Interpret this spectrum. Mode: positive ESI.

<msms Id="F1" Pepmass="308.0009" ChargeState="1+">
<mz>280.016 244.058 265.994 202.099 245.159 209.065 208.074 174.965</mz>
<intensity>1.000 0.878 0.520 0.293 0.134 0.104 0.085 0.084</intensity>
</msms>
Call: Likely inorganic or metal-containing ion. A better scan would help confirm this. Estimated probability 0.78. RT 2.8 min. Collision energy 35.

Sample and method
Species named by the depositors: Brassica oleracea var. capitata
Acquired on: LTQ-FT (Thermo Fisher Scientific)
Sample metadata: organism: Brassica oleracea var. capitata; cultivar: Hatukoi; tissue: leaf
Dataset: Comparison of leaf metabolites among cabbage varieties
